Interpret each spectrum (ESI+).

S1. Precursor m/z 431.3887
strong (>30%): 165.091 [C10H13O2+] 431.386 [C29H51O2+ (precursor)]
medium (5-30%): 195.036 237.084
weak (<5%): 57.073 83.085 111.116 116.969 122.072 134.981 136.087 137.098 139.147 164.083 [C10H12O2+•] 165.118 166.096
-> Likely alpha-Tocopherol, Cc1c(C)c2c(c(C)c1O)CCC(C)(CCCC(C)CCCC(C)CCCC(C)C)O2 or a close isomer (C29H50O2, [M+H]+). Likely class: Prenol lipids. (p = 0.74). RT = 6.7 min.
Possible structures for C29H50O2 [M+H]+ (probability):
alpha-Tocopherol, Cc1c(C)c2c(c(C)c1O)CCC(C)(CCCC(C)CCCC(C)CCCC(C)C)O2 (0.38)
Cc1c(C)c2c(c(C)c1O)OCC(C)(CCCC(C)CCCC(C)CCCC(C)C)C2 (0.12)
COc1cc2c(c(C)c1C)OC(C)(CCCC(C)CCCC(C)CCCC(C)C)CC2 (0.08)
Cc1c(C)c2c(c(C)c1O)CC(CCCC(C)CCCC(C)CCCC(C)C)C(C)O2 (0.08)
2-hexadecyl-2,5,7,8-tetramethyl-3,4-dihydrochromen-6-ol, CCCCCCCCCCCCCCCCC1(C)CCc2c(C)c(O)c(C)c(C)c2O1 (0.04)
something else (0.30)

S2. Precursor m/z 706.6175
strong (>30%): 327.290 [C20H39O3+] 345.300 [C20H41O4+] 362.326 [C20H44NO4+]
medium (5-30%): 253.253 [C17H33O+] 350.312
weak (<5%): 109.102 184.072 235.243 271.269 328.242 345.377 361.161 379.313 668.519 689.465
-> A weak lead: MG 17:0, C20H40O4, [2M+NH4]+. Another ion of the same compound would help confirm this. (p = 0.62). RT = 3.3 min

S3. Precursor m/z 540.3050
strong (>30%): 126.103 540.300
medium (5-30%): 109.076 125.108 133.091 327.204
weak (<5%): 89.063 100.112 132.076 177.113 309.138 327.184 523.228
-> Small ions: 125.108 C7H13N2+, 109.076 C6H9N2+. RT = 0.6 min

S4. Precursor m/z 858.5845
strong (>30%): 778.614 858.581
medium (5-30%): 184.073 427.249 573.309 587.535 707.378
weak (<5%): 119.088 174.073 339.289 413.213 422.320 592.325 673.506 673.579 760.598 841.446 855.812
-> Best ion formula, uncertain: C46H85NO11P+. RT = 6.1 min

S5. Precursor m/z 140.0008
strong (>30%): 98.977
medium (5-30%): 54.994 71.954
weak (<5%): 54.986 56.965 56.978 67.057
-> Reads as inorganic or metal-containing ion. (p = 0.80). RT = 3.5 min

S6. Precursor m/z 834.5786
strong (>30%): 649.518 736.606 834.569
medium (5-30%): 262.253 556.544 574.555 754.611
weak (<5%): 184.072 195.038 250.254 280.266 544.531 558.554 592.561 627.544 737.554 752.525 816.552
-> Best ion formula, uncertain: C44H84NO11S+. RT = 5.7 min

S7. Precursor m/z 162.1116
strong (>30%): 162.113 [C7H16NO3+ (precursor)]
medium (5-30%): 60.083 85.030 102.092 [C5H12NO+ loss of C2H4O2] 103.040 [C4H7O3+ loss of C3H9N]
weak (<5%): 57.036 58.067 59.075
-> Composition C7H16NO3+; not identified further. Likely class: Organonitrogen compounds. This scan alone may not settle the call. (p = 0.97). RT = 0.4 min

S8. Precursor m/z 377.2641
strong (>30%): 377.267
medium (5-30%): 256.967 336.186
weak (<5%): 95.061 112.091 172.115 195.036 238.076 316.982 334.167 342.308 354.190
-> Best ion formula, uncertain: C21H38NaO4+. Another ion of the same compound would help confirm this. RT = 2.5 min

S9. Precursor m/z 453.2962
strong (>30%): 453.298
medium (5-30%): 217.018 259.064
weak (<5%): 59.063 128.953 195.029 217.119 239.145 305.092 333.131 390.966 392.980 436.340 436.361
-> Composition C24H46KO5+; not identified further. Another ion of the same compound would help confirm this. RT = 4.4 min

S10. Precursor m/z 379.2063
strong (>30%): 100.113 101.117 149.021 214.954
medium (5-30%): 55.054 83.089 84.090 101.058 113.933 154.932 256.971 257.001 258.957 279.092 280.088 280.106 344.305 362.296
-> Small ions: 100.113 C6H14N+, 55.054 C4H7+. RT = 1.2 min

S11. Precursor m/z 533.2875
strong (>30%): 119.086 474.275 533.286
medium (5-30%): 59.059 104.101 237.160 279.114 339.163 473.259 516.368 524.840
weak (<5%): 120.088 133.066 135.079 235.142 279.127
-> Small ions: 119.086 C9H11+, 59.059 C2H7N2+. RT = 2.5 min

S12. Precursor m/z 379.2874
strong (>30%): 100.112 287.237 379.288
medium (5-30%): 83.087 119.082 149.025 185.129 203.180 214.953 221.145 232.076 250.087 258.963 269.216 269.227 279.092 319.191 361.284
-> Small ions: 100.112 C6H14N+. RT = 2.2 min

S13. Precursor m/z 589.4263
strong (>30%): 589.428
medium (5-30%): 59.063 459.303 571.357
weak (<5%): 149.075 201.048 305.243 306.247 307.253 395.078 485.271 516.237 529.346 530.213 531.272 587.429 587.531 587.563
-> Composition C30H62NaO9+; not identified further. Another ion of the same compound would help confirm this. RT = 2.5 min

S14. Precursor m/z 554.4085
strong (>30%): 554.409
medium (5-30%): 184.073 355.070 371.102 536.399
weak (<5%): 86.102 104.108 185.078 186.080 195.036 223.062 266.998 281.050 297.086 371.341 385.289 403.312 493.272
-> Mass differences fit H2O to 536.399. Small ions: 104.108 C5H14NO+. Possible markers: 104.108 (choline). RT = 3.5 min

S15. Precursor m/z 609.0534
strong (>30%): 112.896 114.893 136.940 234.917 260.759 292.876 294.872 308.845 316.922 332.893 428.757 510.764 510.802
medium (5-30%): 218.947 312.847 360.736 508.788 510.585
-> Reads as inorganic or metal-containing ion. This scan alone may not settle the call. (p = 0.78). RT = 0.4 min

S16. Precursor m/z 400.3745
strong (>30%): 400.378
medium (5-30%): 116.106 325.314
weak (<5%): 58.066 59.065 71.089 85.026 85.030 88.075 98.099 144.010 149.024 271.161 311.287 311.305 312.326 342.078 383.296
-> Best ion formula, uncertain: C24H50NO3+. This scan alone may not settle the call. RT = 4.5 min

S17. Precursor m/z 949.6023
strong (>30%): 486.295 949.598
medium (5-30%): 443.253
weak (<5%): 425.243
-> Probably LPE O-18:2, C23H46NO6P, as [2M+Na]+. Another ion of the same compound would help confirm this. (p = 0.78). RT = 2.2 min

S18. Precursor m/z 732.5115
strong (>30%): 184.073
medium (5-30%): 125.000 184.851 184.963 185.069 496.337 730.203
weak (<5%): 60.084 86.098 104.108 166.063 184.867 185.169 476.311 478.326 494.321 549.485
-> Formula candidates: C39H75NO9P+, score 0.12. RT = 6.3 min

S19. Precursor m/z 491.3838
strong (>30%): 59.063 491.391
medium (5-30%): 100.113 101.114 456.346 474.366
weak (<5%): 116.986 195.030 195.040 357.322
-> Mass differences fit H2O + NH3 to 456.346. Small ions: 100.113 C6H14N+. RT = 5.2 min

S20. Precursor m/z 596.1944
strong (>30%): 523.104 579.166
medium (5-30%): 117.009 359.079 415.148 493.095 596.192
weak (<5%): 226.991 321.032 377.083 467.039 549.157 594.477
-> Unknown. RT = 1.4 min

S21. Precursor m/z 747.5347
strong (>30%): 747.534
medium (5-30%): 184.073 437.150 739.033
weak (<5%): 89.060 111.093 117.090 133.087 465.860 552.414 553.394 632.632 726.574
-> Small ions: 133.087 C6H13O3+, 89.060 C4H9O2+. Possible markers: 133.087 (polyethylene glycol unit), 89.060 (polyethylene glycol unit). RT = 3.4 min

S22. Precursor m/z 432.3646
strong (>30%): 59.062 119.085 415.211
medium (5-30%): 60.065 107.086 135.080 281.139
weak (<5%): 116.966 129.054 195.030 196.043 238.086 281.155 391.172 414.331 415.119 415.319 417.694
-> Small ions: 119.085 C9H11+, 107.086 C8H11+. RT = 1.4 min

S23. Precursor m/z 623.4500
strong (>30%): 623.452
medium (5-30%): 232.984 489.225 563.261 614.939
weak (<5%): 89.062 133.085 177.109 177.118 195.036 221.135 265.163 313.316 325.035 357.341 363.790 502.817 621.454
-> Best ion formula, uncertain: C36H63O8+. RT = 2.8 min

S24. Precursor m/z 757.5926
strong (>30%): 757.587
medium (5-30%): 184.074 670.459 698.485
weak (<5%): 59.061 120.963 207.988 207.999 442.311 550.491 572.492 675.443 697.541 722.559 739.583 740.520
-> Mass differences fit H2O to 739.583, H2O + NH3 to 722.559. Small ions: 59.061 C2H7N2+. RT = 5.1 min

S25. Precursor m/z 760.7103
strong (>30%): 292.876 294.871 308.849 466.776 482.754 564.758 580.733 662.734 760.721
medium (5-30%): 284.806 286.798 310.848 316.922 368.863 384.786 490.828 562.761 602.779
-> Mass differences fit H3PO4 to 662.734. RT = 0.4 min

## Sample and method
Sample origin: Mus musculus
Material: sciatic nerve
Genotype: db/+ heterozygote
Strain: BKS (C57BLKS/J)
Time: 36 weeks of age
Method: QTOF positive mode
Treatment: control diet
Data set: Metabolomics Workbench ST000780 - GNPS - High fat diet and sciatic nerves functions
